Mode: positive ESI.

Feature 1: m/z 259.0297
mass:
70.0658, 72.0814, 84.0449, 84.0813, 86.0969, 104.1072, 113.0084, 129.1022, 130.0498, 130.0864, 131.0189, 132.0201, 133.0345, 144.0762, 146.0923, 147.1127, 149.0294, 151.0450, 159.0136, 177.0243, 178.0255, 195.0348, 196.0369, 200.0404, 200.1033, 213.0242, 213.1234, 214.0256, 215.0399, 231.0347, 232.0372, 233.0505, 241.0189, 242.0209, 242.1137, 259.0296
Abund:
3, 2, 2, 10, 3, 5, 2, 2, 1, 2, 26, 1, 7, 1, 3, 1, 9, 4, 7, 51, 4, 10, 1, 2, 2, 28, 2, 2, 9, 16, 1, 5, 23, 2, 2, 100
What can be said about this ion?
Neutral losses: H2O to 241.0189, CO to 231.0347, CO2 to 215.0399, CH2O2 to 213.0242. Formula: undetermined. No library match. RT 0.4 min.

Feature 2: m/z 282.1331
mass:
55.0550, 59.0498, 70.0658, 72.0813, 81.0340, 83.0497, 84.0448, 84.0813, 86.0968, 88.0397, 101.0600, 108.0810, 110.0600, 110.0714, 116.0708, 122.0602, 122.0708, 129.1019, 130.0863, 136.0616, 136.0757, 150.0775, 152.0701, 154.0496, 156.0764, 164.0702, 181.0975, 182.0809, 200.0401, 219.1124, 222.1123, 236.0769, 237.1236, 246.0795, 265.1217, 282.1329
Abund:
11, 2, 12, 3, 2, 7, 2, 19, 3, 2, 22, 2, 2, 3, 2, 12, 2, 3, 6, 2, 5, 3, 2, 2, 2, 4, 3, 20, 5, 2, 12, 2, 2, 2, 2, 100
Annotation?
Best ion formula, uncertain: C14H20NO5+. This scan alone may not settle the call. RT 0.4 min.
Assigned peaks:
- 282.1329 precursor
- 222.1123 C12H16NO3+
- 182.0809 C9H12NO3+
- 164.0702 C9H10NO2+
- 154.0496 C7H8NO3+
- 152.0701 C8H10NO2+
- 136.0757 C8H10NO+
- 136.0616 C4H10NO4+
- 130.0863 C6H12NO2+
- 122.0602 C7H8NO+
- 116.0708 C5H10NO2+
- 110.0600 C6H8NO+
- 108.0810 C7H10N+
- 101.0600 C5H9O2+
- 88.0397 C3H6NO2+
- 86.0968 C5H12N+
- 84.0813 C5H10N+
- 84.0448 C4H6NO+
- 83.0497 C5H7O+
- 81.0340 C5H5O+
- 72.0813 C4H10N+
- 70.0658 C4H8N+
- 59.0498 C3H7O+
- 55.0550 C4H7+

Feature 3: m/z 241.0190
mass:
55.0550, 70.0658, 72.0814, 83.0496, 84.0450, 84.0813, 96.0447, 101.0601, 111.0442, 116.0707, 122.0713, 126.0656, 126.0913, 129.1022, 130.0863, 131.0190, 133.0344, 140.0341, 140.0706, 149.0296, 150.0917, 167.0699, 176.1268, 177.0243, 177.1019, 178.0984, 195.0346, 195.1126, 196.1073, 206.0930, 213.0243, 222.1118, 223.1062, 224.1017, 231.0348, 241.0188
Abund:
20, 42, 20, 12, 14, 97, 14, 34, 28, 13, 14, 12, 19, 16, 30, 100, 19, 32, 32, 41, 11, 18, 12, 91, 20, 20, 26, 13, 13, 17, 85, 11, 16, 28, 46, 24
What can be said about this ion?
Neutral losses: CO to 213.0243. Low-mass fragments fit 55.0550 C4H7+. Formula: undetermined. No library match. RT 0.4 min.

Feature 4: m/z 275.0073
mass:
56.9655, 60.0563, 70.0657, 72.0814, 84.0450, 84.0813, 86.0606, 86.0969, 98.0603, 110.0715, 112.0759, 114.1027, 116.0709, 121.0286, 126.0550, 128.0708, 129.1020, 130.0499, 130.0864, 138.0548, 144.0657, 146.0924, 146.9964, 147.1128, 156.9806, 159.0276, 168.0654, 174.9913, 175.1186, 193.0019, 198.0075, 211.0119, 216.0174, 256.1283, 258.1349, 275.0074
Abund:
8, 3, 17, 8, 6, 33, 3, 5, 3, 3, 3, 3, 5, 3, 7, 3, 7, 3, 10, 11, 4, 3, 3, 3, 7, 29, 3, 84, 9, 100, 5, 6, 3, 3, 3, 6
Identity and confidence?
Likely metal adduct ion. This scan alone may not settle the call. RT 0.4 min.

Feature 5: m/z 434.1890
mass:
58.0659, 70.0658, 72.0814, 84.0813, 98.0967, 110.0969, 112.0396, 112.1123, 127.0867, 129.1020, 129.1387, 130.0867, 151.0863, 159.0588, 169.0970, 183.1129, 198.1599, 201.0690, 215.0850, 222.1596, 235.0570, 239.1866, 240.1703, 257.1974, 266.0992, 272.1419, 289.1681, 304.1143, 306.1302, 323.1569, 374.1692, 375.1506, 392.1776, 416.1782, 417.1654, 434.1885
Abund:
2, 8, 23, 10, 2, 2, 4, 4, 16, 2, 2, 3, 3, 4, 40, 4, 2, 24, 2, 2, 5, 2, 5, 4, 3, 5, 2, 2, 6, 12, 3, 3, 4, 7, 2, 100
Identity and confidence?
Ion C17H32N5O4S2+, likely [M+H]+ of C17H31N5O4S2; structure open. Class: Carboxylic acids and derivatives. RT 0.4 min.
Assigned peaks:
- 434.1885 precursor
- 416.1782 C17H30N5O3S2+
- 392.1776 C15H30N5O3S2+
- 374.1692 C15H28N5O2S2+
- 323.1569 C12H27N4O2S2+
- 306.1302 C12H24N3O2S2+
- 304.1143 C12H22N3O2S2+
- 266.0992 C9H20N3O2S2+
- 257.1974 C12H25N4O2+
- 240.1703 C12H22N3O2+
- 239.1866 C12H23N4O+
- 222.1596 C12H20N3O+
- 201.0690 C8H13N2O2S+
- 198.1599 C10H20N3O+
- 183.1129 C9H15N2O2+
- 169.0970 C8H13N2O2+
- 159.0588 C6H11N2OS+
- 151.0863 C8H11N2O+
- 130.0867 C6H12NO2+
- 129.1387 C7H17N2+
- 129.1020 C6H13N2O+
- 127.0867 C6H11N2O+
- 112.1123 C7H14N+
- 112.0396 C5H6NO2+
- 110.0969 C7H12N+
- 98.0967 C6H12N+
- 84.0813 C5H10N+
- 72.0814 C4H10N+
- 70.0658 C4H8N+
- 58.0659 C3H8N+

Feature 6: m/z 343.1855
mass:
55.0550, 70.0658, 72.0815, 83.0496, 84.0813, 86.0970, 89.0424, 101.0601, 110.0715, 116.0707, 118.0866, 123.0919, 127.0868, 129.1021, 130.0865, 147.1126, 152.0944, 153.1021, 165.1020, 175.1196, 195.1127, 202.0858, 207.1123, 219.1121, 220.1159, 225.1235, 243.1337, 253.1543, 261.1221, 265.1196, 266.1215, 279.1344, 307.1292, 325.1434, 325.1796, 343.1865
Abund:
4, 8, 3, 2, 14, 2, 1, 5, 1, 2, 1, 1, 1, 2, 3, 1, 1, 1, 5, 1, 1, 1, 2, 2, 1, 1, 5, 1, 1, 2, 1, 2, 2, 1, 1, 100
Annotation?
Best ion formula, uncertain: C16H27N2O6+. This ion alone may not settle the call. RT 0.4 min.
Assigned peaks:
- 343.1865 precursor
- 279.1344 C14H19N2O4+
- 265.1196 C13H17N2O4+
- 253.1543 C13H21N2O3+
- 243.1337 C11H19N2O4+
- 225.1235 C11H17N2O3+
- 207.1123 C11H15N2O2+
- 195.1127 C10H15N2O2+
- 165.1020 C9H13N2O+
- 153.1021 C8H13N2O+
- 147.1126 C6H15N2O2+
- 130.0865 C6H12NO2+
- 129.1021 C6H13N2O+
- 127.0868 C6H11N2O+
- 123.0919 C7H11N2+
- 118.0866 C5H12NO2+
- 116.0707 C5H10NO2+
- 101.0601 C5H9O2+
- 86.0970 C5H12N+
- 84.0813 C5H10N+
- 83.0496 C5H7O+
- 72.0815 C4H10N+
- 70.0658 C4H8N+
- 55.0550 C4H7+

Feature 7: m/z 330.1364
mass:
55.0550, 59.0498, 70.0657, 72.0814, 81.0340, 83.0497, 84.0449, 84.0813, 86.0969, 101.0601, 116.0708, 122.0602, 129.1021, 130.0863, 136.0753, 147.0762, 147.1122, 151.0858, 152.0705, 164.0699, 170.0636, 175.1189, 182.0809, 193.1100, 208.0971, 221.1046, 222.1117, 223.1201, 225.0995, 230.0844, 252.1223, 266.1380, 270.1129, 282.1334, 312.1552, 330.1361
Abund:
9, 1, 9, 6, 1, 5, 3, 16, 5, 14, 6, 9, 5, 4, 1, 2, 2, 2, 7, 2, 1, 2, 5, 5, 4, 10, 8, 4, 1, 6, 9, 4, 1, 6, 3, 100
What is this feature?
Neutral losses: CH4S to 282.1334. Candidate ion formulas, none certain: C15H24NO5S+ (91% of fragment height). Top candidate: [M+H]+ of C15H23NO5S. If C15H24NO5S+: fragment formulas: 282.1334 C14H20NO5+, 266.1380 C14H20NO4+, 252.1223 C13H18NO4+, 230.0844 C10H16NO3S+, 208.0971 C11H14NO3+, 182.0809 C9H12NO3+, 170.0636 C8H12NOS+, 164.0699 C9H10NO2+, 152.0705 C8H10NO2+, 136.0753 C8H10NO+, 130.0863 C6H12NO2+, 122.0602 C7H8NO+, 116.0708 C5H10NO2+, 101.0601 C5H9O2+, 86.0969 C5H12N+, 84.0813 C5H10N+, 84.0449 C4H6NO+, 83.0497 C5H7O+, 81.0340 C5H5O+, 72.0814 C4H10N+, 70.0657 C4H8N+, 59.0498 C3H7O+, 55.0550 C4H7+. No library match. RT 0.4 min.

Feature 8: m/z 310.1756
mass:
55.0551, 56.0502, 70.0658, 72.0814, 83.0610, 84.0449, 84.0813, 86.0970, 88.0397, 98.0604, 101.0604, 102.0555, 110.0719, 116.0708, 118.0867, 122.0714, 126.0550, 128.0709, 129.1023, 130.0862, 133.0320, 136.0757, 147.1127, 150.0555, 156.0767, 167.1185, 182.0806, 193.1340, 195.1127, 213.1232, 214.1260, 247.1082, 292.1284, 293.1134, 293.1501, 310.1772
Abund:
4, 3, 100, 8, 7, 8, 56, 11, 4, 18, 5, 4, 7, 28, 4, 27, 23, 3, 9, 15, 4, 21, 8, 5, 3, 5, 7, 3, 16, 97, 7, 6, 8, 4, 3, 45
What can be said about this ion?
Likely Pro-Pro-Pro, O=C(O)C1CCCN1C(=O)C1CCCN1C(=O)C1CCCN1 or a close isomer (C15H23N3O4, [M+H]+). Class: Polypeptides. RT 0.4 min.
Assigned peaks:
- 310.1772 precursor
- 247.1082 C13H15N2O3+
- 213.1232 C10H17N2O3+
- 195.1127 C10H15N2O2+
- 182.0806 C9H12NO3+
- 167.1185 C9H15N2O+
- 150.0555 C8H8NO2+
- 147.1127 C6H15N2O2+
- 136.0757 C8H10NO+
- 130.0862 C6H12NO2+
- 129.1023 C6H13N2O+
- 126.0550 C6H8NO2+
- 122.0714 C6H8N3+
- 118.0867 C5H12NO2+
- 116.0708 C5H10NO2+
- 110.0719 C5H8N3+
- 101.0604 C5H9O2+
- 98.0604 C5H8NO+
- 86.0970 C5H12N+
- 84.0813 C5H10N+
- 84.0449 C4H6NO+
- 83.0610 C4H7N2+
- 72.0814 C4H10N+
- 70.0658 C4H8N+
Ranked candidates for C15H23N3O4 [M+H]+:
- Pro-Pro-Pro, O=C(O)C1CCCN1C(=O)C1CCCN1C(=O)C1CCCN1 70%
- none of these 30%

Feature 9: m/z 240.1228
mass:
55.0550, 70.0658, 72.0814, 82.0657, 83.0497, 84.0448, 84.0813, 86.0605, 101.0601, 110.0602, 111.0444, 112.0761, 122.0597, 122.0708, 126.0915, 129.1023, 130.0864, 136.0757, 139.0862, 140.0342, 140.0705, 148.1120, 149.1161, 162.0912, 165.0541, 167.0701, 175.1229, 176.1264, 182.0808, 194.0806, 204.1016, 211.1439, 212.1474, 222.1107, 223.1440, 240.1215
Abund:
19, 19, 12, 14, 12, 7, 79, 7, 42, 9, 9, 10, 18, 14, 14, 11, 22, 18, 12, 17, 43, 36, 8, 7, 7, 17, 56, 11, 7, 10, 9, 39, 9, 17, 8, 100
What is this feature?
Neutral losses: 2 H2O to 204.1016, C2H6O to 194.0806. Low-mass fragments fit 148.1120 C10H14N+, 140.0342 C6H6NO3+, 136.0757 C8H10NO+, 130.0864 C6H12NO2+, 129.1023 C6H13N2O+, 126.0915 C7H12NO+, 122.0708 C6H8N3+, 112.0761 C6H10NO+, 111.0444 C6H7O2+, 110.0602 C6H8NO+, 101.0601 C5H9O2+, 86.0605 C4H8NO+, 84.0813 C5H10N+, 84.0448 C4H6NO+, 83.0497 C5H7O+, 82.0657 C5H8N+, 72.0814 C4H10N+, 70.0658 C4H8N+, 55.0550 C4H7+. Often a marker: 136.0757 (tyrosine immonium), 84.0813 (lysine or pipecolate immonium), 70.0658 (proline immonium); isomers are possible. Formula: undetermined. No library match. RT 0.4 min.

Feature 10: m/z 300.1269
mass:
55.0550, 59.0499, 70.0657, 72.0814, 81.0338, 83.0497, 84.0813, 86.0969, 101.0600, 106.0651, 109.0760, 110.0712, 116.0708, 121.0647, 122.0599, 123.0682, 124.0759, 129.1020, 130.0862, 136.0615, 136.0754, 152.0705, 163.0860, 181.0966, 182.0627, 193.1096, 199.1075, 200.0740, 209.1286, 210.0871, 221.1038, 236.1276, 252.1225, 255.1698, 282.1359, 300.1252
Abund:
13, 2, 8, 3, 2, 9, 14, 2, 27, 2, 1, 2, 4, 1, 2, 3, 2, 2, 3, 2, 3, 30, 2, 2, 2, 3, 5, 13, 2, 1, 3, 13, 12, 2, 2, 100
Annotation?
Low-mass fragments fit 124.0759 C7H10NO+, 116.0708 C5H10NO2+, 110.0712 C5H8N3+, 106.0651 C7H8N+, 101.0600 C5H9O2+, 86.0969 C5H12N+, 84.0813 C5H10N+, 83.0497 C5H7O+, 81.0338 C5H5O+, 72.0814 C4H10N+, 70.0657 C4H8N+, 59.0499 C3H7O+, 55.0550 C4H7+. Often a marker: 84.0813 (lysine or pipecolate immonium), 70.0657 (proline immonium); isomers are possible. Candidate ion formulas, none certain: C14H22NO4S+ (84% of fragment height). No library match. RT 0.4 min.

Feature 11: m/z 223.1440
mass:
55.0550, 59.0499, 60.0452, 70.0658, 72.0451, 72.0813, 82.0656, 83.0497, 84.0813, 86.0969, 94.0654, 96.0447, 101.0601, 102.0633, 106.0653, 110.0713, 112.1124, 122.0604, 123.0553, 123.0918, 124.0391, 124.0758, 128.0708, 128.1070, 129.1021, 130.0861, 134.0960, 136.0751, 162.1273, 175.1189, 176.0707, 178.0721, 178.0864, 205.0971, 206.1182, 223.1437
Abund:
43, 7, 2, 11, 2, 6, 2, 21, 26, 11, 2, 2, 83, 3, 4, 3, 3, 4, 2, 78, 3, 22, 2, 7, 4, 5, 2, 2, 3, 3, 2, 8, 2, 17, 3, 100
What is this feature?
Best ion formula, uncertain: C12H19N2O2+. This scan alone may not settle the call. RT 0.4 min.
Assigned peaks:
- 223.1437 precursor
- 130.0861 C6H12NO2+
- 129.1021 C6H13N2O+
- 128.1070 C7H14NO+
- 124.0758 C7H10NO+
- 123.0918 C7H11N2+
- 122.0604 C7H8NO+
- 106.0653 C7H8N+
- 101.0601 C5H9O2+
- 86.0969 C5H12N+
- 84.0813 C5H10N+
- 83.0497 C5H7O+
- 72.0813 C4H10N+
- 70.0658 C4H8N+
- 59.0499 C3H7O+
- 55.0550 C4H7+

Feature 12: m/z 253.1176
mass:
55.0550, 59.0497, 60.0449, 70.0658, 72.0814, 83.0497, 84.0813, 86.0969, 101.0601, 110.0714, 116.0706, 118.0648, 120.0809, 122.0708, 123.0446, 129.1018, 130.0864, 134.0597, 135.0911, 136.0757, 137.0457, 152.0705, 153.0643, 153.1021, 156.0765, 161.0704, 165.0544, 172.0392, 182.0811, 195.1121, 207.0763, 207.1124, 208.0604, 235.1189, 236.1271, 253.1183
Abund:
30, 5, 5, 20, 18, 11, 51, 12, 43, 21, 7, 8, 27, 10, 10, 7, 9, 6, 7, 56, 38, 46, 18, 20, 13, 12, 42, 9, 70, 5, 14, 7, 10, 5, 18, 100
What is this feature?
Ion C12H17N2O4+, likely [M+H]+ of C12H16N2O4; structure open. RT 0.4 min.
Assigned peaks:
- 253.1183 precursor
- 208.0604 C10H10NO4+
- 207.1124 C11H15N2O2+
- 207.0763 C10H11N2O3+
- 182.0811 C9H12NO3+
- 172.0392 C10H6NO2+
- 165.0544 C9H9O3+
- 161.0704 C9H9N2O+
- 153.1021 C8H13N2O+
- 152.0705 C8H10NO2+
- 136.0757 C8H10NO+
- 135.0911 C8H11N2+
- 134.0597 C8H8NO+
- 130.0864 C6H12NO2+
- 129.1018 C6H13N2O+
- 123.0446 C7H7O2+
- 120.0809 C8H10N+
- 118.0648 C8H8N+
- 116.0706 C5H10NO2+
- 101.0601 C5H9O2+
- 86.0969 C5H12N+
- 84.0813 C5H10N+
- 83.0497 C5H7O+
- 72.0814 C4H10N+
- 70.0658 C4H8N+
- 60.0449 C2H6NO+
- 59.0497 C3H7O+
- 55.0550 C4H7+
Ranked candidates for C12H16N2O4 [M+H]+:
- CC(N)C(=O)NC(Cc1ccc(O)cc1)C(=O)O 30%
- H-Beta-Ala-Tyr-OH, NCCC(=O)NC(Cc1ccc(O)cc1)C(=O)O 9%
- CNCC(=O)NC(Cc1ccc(O)cc1)C(=O)O 6%
- none of these 55%

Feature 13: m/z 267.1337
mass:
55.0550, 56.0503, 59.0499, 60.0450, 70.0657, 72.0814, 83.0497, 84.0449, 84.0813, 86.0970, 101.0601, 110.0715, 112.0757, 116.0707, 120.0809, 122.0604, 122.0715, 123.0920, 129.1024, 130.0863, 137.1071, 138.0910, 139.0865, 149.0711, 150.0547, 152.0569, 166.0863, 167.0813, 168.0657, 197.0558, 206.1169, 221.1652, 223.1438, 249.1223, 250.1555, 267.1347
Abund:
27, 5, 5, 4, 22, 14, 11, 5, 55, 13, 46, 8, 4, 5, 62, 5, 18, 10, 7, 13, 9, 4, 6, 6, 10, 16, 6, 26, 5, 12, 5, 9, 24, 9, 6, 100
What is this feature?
Ion C13H19N2O4+, likely [M+H]+ of C13H18N2O4; structure open. RT 0.4 min.
Assigned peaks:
- 267.1347 precursor
- 223.1438 C12H19N2O2+
- 197.0558 C8H9N2O4+
- 168.0657 C8H10NO3+
- 167.0813 C8H11N2O2+
- 166.0863 C9H12NO2+
- 150.0547 C8H8NO2+
- 149.0711 C8H9N2O+
- 139.0865 C7H11N2O+
- 138.0910 C8H12NO+
- 137.1071 C8H13N2+
- 130.0863 C6H12NO2+
- 129.1024 C6H13N2O+
- 123.0920 C7H11N2+
- 122.0604 C7H8NO+
- 120.0809 C8H10N+
- 116.0707 C5H10NO2+
- 112.0757 C6H10NO+
- 101.0601 C5H9O2+
- 86.0970 C5H12N+
- 84.0813 C5H10N+
- 84.0449 C4H6NO+
- 83.0497 C5H7O+
- 72.0814 C4H10N+
- 70.0657 C4H8N+
- 60.0450 C2H6NO+
- 59.0499 C3H7O+
- 56.0503 C3H6N+
- 55.0550 C4H7+

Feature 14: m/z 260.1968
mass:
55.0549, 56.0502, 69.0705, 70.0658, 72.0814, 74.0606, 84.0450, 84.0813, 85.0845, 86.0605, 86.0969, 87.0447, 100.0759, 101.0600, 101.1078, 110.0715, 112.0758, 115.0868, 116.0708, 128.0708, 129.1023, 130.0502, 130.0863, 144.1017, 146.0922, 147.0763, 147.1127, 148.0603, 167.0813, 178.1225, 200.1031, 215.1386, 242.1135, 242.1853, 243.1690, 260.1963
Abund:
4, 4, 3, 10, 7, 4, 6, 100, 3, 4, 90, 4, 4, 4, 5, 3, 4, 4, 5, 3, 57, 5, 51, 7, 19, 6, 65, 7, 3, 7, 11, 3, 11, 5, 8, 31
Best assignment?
Ion C12H26N3O3+, likely [M+H]+ of C12H25N3O3; structure open. RT 0.4 min.
Assigned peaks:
- 260.1963 precursor
- 178.1225 C11H16NO+
- 147.1127 C6H15N2O2+
- 147.0763 C5H11N2O3+
- 146.0922 C5H12N3O2+
- 144.1017 C7H14NO2+
- 130.0863 C6H12NO2+
- 130.0502 C5H8NO3+
- 129.1023 C6H13N2O+
- 116.0708 C5H10NO2+
- 112.0758 C6H10NO+
- 101.1078 C5H13N2+
- 101.0600 C5H9O2+
- 86.0969 C5H12N+
- 84.0813 C5H10N+
- 84.0450 C4H6NO+
- 74.0606 C3H8NO+
- 72.0814 C4H10N+
- 70.0658 C4H8N+
Ranked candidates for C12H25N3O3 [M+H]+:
- isoleucyl-lysine, CCC(C)C(N)C(=O)NC(CCCCN)C(=O)O 20%
- leucyllysine, CC(C)CC(N)C(=O)NC(CCCCN)C(=O)O 12%
- none of these 68%

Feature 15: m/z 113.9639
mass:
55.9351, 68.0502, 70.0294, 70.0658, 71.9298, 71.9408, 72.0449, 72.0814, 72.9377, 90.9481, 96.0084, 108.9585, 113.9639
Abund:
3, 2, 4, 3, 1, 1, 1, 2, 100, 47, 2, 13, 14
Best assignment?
Reads as iron adduct ion (FeC2H4NO+). RT 0.5 min.

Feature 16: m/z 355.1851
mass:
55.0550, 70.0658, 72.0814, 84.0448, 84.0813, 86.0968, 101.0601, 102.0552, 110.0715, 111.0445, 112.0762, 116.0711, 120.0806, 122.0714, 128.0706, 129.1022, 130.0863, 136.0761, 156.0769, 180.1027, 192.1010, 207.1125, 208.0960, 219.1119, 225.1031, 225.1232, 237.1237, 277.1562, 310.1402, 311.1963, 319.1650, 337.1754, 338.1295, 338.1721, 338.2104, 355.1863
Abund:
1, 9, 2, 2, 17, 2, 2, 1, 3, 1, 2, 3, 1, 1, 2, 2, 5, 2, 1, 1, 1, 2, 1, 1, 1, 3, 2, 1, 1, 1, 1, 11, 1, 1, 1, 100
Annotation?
Ion C17H27N2O6+, likely [M+H]+ of C17H26N2O6; structure open. RT 0.5 min.
Assigned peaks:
- 355.1863 precursor
- 337.1754 C17H25N2O5+
- 319.1650 C17H23N2O4+
- 311.1963 C16H27N2O4+
- 277.1562 C15H21N2O3+
- 237.1237 C12H17N2O3+
- 225.1232 C11H17N2O3+
- 225.1031 C14H13N2O+
- 207.1125 C11H15N2O2+
- 180.1027 C10H14NO2+
- 136.0761 C8H10NO+
- 130.0863 C6H12NO2+
- 129.1022 C6H13N2O+
- 128.0706 C6H10NO2+
- 120.0806 C8H10N+
- 116.0711 C5H10NO2+
- 112.0762 C6H10NO+
- 111.0445 C6H7O2+
- 102.0552 C4H8NO2+
- 101.0601 C5H9O2+
- 86.0968 C5H12N+
- 84.0813 C5H10N+
- 84.0448 C4H6NO+
- 72.0814 C4H10N+
- 70.0658 C4H8N+
- 55.0550 C4H7+

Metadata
Organism or sample type: Rattus norvegicus
Mass spectrometer: Q Exactive
Latitude and longitude as deposited: 42.06 N, 87.67 W
Strain: Sprague Dawley
Material: feces
Treatment: control diet
Method: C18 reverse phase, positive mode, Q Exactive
Time: time point 1
Extract: methanol-water methanol-water (1:1)
Dataset: ONR Primary - Stool and Plasma
